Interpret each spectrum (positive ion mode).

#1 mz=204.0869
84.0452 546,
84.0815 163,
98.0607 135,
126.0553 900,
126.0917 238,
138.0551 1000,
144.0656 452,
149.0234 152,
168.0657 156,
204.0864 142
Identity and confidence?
Likely N-acetylglucosamine, CC(=O)NC1C(O)OC(CO)C(O)C1O or a close isomer (C8H15NO6, [M+H-H2O]+). Likely class: Organooxygen compounds. Estimated probability 0.75. tR 1.7 min.
Peak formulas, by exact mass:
204.0864 C8H14NO5+ precursor
168.0657 C8H10NO3+
144.0656 C6H10NO3+
138.0551 C7H8NO2+
126.0917 C7H12NO+
126.0553 C6H8NO2+
98.0607 C5H8NO+
84.0815 C5H10N+
84.0452 C4H6NO+
Possible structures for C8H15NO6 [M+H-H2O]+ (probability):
N-acetylglucosamine, CC(=O)NC1C(O)OC(CO)C(O)C1O 44%
N-Acetyl-D-Mannosamine, CC(=O)NC(C=O)C(O)C(O)C(O)CO 5%
other 51%

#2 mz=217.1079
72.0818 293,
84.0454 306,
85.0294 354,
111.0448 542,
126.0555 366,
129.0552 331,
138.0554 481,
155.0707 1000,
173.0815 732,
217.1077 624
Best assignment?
Ion formula probably C10H17O5+. Estimated probability 0.66. tR 1.8 min.
Peak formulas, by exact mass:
217.1077 C10H17O5+ precursor
173.0815 C8H13O4+
155.0707 C8H11O3+
129.0552 C6H9O3+
111.0448 C6H7O2+
85.0294 C4H5O2+

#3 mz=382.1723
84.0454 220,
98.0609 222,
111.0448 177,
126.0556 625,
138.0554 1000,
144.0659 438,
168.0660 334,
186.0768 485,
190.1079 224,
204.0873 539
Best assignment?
Tentatively alpha-Fucp-(1->3)-GlcpNAcOMe, COC1OC(CO)C(O)C(OC2OC(C)C(O)C(O)C2O)C1NC(C)=O or a related isomer (C15H27NO10, [M+H]+). Likely class: Organooxygen compounds. Estimated probability 0.51. tR 1.8 min.
Peak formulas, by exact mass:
204.0873 C8H14NO5+
190.1079 C8H16NO4+
186.0768 C8H12NO4+
168.0660 C8H10NO3+
144.0659 C6H10NO3+
138.0554 C7H8NO2+
126.0556 C6H8NO2+
111.0448 C6H7O2+
98.0609 C5H8NO+
84.0454 C4H6NO+

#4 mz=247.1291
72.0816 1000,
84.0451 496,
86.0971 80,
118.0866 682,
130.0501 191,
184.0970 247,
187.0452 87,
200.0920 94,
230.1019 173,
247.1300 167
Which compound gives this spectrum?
[M+H]+ of C10H18N2O5; best candidate, uncertain: gamma-glutamylvaline, CC(C)C(NC(=O)CCC(N)C(=O)O)C(=O)O. Likely class: Carboxylic acids and derivatives. Estimated probability 0.68. tR 1.4 min.
Peak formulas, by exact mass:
247.1300 C10H19N2O5+ precursor
200.0920 C9H14NO4+
184.0970 C9H14NO3+
130.0501 C5H8NO3+
118.0866 C5H12NO2+
86.0971 C5H12N+
84.0451 C4H6NO+
72.0816 C4H10N+
Possible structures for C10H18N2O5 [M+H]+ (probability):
gamma-glutamylvaline, CC(C)C(NC(=O)CCC(N)C(=O)O)C(=O)O 68%
2-amino-5-[[(1S)-1-carboxybutyl]amino]-5-oxopentanoic acid, CCCC(NC(=O)CCC(N)C(=O)O)C(=O)O 4%
other 28%

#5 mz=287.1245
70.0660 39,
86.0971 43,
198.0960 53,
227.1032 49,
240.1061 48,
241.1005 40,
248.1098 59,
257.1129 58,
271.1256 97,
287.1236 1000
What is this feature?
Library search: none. No confident formula. Neutral losses: CH2O to 257.1129, C2H4O2 to 227.1032. By mass alone: 86.0971 C5H12N+, 70.0660 C4H8N+. tR 1.7 min.

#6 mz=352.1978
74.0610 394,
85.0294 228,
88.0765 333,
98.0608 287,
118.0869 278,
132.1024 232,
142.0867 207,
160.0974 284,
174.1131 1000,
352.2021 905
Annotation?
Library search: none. Ranked ion formulas (unconfirmed): C15H30NO8+ (score 0.83, explains 100%). If C15H30NO8+: peaks explained: 174.1131 C8H16NO3+, 160.0974 C7H14NO3+, 85.0294 C4H5O2+. tR 1.8 min.

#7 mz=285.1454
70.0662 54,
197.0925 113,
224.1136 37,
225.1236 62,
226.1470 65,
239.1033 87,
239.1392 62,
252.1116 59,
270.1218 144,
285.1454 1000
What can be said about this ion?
Ion formula probably C13H21N2O5+. Estimated probability 0.54. tR 1.8 min.
Peak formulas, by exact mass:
285.1454 C13H21N2O5+ precursor
270.1218 C12H18N2O5+•
252.1116 C12H16N2O4+•
239.1392 C12H19N2O3+
239.1033 C11H15N2O4+
225.1236 C11H17N2O3+
197.0925 C9H13N2O3+
70.0662 C4H8N+

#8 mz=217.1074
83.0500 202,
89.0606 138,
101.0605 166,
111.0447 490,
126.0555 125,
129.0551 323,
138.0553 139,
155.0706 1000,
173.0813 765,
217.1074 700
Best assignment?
Tentatively Lactone G (AA-DEG), O=C1CCCCC(=O)OCCOCCO1 or a related isomer (C10H16O5, [M+H]+). Estimated probability 0.60. tR 1.6 min.
Peak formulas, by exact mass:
217.1074 C10H17O5+ precursor
173.0813 C8H13O4+
155.0706 C8H11O3+
129.0551 C6H9O3+
111.0447 C6H7O2+
101.0605 C5H9O2+
89.0606 C4H9O2+
83.0500 C5H7O+
Possible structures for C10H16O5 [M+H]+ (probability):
Lactone G (AA-DEG), O=C1CCCCC(=O)OCCOCCO1 40%
other 60%

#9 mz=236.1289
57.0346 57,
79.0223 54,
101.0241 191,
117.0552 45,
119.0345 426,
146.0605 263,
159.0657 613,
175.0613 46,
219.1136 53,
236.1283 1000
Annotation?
Ion formula probably C13H18NO3+. tR 1.9 min.

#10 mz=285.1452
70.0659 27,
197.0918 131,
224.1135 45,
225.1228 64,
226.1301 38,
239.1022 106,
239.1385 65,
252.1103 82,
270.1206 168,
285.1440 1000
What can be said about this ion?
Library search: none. No confident formula. Neutral losses: C2H6O to 239.1022. By mass alone: 70.0659 C4H8N+. tR 1.5 min.

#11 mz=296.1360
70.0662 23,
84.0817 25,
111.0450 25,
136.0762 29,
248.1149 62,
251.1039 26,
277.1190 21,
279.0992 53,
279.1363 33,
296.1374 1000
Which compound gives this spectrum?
Composition C11H22NO8+; not identified further. A better scan would help confirm this. Estimated probability 0.93. tR 1.8 min.
Peak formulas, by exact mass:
296.1374 C11H22NO8+ precursor
248.1149 C10H18NO6+
111.0450 C6H7O2+

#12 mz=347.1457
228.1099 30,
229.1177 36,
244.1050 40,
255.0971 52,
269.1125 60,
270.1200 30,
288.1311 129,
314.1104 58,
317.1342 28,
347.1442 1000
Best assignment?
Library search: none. No confident formula. Neutral losses: CH2O to 317.1342. tR 1.5 min.

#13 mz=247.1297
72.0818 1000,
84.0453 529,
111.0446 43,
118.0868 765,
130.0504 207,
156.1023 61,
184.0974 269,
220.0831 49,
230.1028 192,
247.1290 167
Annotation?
[M+H]+ of C10H18N2O5; best candidate, uncertain: gamma-glutamylvaline, CC(C)C(NC(=O)CCC(N)C(=O)O)C(=O)O. Estimated probability 0.70. tR 1.8 min.
Peak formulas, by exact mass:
247.1290 C10H19N2O5+ precursor
230.1028 C10H16NO5+
184.0974 C9H14NO3+
156.1023 C8H14NO2+
130.0504 C5H8NO3+
118.0868 C5H12NO2+
111.0446 C6H7O2+
84.0453 C4H6NO+
72.0818 C4H10N+
Possible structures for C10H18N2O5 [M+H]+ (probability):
gamma-glutamylvaline, CC(C)C(NC(=O)CCC(N)C(=O)O)C(=O)O 70%
2-amino-5-[[(1S)-1-carboxybutyl]amino]-5-oxopentanoic acid, CCCC(NC(=O)CCC(N)C(=O)O)C(=O)O 4%
other 26%

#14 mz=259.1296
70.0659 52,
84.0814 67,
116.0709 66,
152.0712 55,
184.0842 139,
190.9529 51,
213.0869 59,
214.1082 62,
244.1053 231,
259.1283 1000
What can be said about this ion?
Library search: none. No confident formula. Neutral losses: CH3NO to 214.1082, C2H6O to 213.0869. By mass alone: 116.0709 C5H10NO2+, 84.0814 C5H10N+, 70.0659 C4H8N+. tR 1.6 min.

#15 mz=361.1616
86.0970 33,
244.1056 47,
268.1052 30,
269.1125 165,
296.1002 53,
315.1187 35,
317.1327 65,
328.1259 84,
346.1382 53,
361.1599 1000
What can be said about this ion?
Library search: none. No confident formula. Neutral losses: C2H6O to 315.1187. By mass alone: 86.0970 C5H12N+. tR 1.5 min.

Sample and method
Source given for the study: environmental samples
Method: laboratory 12
Extract: PPL solid-phase extraction
Material: algae extract 45% in marine DOM
Project: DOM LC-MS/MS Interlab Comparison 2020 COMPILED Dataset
